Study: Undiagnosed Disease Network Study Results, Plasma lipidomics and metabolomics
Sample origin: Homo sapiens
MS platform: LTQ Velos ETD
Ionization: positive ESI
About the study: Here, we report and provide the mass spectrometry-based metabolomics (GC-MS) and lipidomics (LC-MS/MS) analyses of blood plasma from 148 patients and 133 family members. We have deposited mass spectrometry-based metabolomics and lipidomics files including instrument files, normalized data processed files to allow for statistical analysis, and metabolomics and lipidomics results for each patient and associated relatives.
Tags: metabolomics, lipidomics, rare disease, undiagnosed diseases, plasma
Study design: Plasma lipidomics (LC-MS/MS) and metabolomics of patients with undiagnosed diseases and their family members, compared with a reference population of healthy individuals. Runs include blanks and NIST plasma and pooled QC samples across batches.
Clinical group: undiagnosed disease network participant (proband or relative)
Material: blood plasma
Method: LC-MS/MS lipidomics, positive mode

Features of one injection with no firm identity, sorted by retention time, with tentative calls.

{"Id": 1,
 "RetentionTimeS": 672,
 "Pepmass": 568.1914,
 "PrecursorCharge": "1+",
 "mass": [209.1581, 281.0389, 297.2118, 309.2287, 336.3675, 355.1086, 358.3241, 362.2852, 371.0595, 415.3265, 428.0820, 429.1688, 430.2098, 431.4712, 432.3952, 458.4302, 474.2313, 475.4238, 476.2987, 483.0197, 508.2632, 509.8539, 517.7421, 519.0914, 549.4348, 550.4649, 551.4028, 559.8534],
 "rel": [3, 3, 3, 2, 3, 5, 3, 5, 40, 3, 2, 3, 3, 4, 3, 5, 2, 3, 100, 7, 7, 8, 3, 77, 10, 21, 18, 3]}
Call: Reads as siloxane background ion. A better scan would help confirm this.

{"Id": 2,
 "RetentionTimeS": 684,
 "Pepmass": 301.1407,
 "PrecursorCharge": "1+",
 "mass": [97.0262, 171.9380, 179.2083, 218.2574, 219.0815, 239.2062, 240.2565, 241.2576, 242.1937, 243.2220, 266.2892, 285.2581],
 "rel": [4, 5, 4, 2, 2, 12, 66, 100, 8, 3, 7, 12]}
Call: Composition C16H22NaO4+; not identified further. Another ion of the same compound would help confirm this. Some main peaks are unassigned, so the spectrum may be mixed.

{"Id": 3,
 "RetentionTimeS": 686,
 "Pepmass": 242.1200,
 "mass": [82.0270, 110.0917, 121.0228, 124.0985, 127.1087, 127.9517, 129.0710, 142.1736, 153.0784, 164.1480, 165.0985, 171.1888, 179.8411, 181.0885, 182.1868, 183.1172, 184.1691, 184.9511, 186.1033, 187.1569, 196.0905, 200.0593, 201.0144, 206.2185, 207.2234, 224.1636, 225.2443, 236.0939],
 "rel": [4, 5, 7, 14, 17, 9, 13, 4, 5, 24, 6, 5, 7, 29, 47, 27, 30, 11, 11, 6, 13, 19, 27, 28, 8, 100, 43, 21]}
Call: Best ion formula, uncertain: C12H20NO2S+. A better scan would help confirm this. Some main peaks are unassigned, so the spectrum may be mixed.

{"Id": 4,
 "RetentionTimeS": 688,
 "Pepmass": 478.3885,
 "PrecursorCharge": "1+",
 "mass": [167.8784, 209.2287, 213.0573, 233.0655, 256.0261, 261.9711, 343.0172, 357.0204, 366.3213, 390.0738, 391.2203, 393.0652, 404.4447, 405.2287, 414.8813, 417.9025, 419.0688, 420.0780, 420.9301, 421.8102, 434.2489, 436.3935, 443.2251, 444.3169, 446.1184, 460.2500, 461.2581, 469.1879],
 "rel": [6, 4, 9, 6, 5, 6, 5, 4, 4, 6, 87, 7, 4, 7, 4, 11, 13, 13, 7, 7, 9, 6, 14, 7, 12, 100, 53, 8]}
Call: Best ion formula, uncertain: C29H52NO4+. A better scan would help confirm this. Some main peaks are unassigned, so the spectrum may be mixed.

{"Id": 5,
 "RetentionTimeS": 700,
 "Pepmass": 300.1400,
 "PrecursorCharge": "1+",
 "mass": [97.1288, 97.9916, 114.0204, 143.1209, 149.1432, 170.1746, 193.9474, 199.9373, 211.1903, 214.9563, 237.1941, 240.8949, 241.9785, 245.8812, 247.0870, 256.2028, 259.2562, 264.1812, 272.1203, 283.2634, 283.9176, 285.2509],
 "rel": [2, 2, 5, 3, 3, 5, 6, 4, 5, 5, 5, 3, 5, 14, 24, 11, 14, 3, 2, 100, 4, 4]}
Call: Best ion formula, uncertain: C10H18N7O4+. A better scan would help confirm this. Some main peaks are unassigned, so the spectrum may be mixed.

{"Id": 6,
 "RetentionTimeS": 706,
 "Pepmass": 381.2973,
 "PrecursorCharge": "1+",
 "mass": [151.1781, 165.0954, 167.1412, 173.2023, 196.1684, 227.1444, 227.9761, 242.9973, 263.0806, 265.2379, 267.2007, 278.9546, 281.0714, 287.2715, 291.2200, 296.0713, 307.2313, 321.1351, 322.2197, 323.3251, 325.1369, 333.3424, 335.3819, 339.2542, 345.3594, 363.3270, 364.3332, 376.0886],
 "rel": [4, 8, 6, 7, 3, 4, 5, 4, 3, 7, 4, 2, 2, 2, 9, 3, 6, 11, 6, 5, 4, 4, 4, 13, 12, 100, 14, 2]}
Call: Composition C21H42NaO4+; not identified further. Another ion of the same compound would help confirm this. Some main peaks are unassigned, so the spectrum may be mixed.

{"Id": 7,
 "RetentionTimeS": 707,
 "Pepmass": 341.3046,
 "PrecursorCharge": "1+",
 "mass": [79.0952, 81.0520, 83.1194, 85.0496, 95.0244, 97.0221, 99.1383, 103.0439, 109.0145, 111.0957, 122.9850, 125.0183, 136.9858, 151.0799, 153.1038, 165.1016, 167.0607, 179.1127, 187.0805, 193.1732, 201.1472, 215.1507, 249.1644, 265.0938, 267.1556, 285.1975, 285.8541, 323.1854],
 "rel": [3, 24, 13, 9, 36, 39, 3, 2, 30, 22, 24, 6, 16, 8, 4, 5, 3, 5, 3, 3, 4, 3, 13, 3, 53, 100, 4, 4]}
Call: Composition C21H41O3+; not identified further. A better scan would help confirm this. Some main peaks are unassigned, so the spectrum may be mixed.

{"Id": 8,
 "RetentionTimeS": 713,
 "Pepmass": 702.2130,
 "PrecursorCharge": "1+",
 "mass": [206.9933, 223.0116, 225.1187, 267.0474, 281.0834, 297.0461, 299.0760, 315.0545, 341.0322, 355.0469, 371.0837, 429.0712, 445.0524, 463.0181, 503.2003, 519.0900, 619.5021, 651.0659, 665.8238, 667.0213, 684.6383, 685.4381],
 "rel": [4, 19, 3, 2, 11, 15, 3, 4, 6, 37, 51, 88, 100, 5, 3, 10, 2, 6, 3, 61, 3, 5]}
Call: Reads as siloxane background ion. A better scan would help confirm this.

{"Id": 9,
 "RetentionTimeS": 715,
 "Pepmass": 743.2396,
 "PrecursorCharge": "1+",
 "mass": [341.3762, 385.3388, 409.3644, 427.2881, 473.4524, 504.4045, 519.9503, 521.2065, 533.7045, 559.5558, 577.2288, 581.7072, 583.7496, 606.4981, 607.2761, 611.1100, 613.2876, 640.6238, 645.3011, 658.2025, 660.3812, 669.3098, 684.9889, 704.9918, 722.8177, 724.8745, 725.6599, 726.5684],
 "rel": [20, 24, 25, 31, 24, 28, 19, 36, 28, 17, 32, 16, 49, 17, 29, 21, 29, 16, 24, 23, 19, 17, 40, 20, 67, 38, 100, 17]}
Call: Best ion formula, uncertain: C33H43O19+. A better scan would help confirm this. Some main peaks are unassigned, so the spectrum may be mixed.

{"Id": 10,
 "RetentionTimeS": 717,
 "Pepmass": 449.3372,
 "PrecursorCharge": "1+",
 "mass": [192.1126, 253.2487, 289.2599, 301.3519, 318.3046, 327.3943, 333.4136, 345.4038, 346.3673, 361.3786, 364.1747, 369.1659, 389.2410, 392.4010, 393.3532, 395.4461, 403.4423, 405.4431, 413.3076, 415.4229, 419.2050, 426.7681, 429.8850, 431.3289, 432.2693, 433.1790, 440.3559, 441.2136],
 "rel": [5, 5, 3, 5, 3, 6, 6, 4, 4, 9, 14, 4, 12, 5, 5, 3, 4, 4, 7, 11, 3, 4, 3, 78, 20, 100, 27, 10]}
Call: Best ion formula, uncertain: C26H45N2O4+. A better scan would help confirm this. Some main peaks are unassigned, so the spectrum may be mixed.

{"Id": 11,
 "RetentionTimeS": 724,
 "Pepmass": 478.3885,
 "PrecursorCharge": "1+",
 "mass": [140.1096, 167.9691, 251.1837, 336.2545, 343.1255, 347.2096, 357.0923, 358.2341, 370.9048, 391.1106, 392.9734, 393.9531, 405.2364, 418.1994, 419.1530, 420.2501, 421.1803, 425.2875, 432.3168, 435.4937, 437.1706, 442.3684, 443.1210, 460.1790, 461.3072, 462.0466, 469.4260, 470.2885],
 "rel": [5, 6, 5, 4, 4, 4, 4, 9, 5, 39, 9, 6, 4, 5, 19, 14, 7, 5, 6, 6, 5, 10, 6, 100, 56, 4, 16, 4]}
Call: Best ion formula, uncertain: C29H52NO4+. A better scan would help confirm this. Some main peaks are unassigned, so the spectrum may be mixed.

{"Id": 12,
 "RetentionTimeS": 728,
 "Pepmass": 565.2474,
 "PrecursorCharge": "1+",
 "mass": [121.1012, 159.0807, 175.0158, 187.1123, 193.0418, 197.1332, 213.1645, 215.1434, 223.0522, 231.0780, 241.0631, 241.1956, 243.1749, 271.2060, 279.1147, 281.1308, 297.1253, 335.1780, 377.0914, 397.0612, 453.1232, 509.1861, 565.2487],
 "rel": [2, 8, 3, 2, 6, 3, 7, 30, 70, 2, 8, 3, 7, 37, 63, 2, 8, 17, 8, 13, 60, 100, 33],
 "ann": ["", "C11H11O+", "", "", "", "", "C16H21+", "C15H19O+", "C11H12O3P+", "", "C11H14O4P+", "", "C17H23O+", "C19H27O+", "C15H20O3P+", "", "C15H22O4P+", "C19H28O3P+", "C15H23O7P2+", "C17H19O7P2+", "C21H27O7P2+", "C25H35O7P2+", "precursor"]}
Call: Best ion formula, uncertain: C29H43O7P2+.

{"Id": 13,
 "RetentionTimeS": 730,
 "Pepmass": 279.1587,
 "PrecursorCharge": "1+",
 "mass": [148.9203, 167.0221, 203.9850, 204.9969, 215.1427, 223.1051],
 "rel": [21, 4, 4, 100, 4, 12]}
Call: Best ion formula, uncertain: C16H23O4+. Some main peaks are unassigned, so the spectrum may be mixed.

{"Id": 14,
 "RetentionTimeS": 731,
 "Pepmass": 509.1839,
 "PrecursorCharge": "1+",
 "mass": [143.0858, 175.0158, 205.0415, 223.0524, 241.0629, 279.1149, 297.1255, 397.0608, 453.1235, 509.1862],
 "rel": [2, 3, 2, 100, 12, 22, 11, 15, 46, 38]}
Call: Reads as metal adduct ion.

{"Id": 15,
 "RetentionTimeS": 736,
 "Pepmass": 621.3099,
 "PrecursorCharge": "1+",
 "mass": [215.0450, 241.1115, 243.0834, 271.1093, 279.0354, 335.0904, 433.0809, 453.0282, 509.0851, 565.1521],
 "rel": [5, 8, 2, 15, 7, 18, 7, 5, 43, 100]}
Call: Composition C33H51O7P2+; not identified further. A better scan would help confirm this. Some main peaks are unassigned, so the spectrum may be mixed.
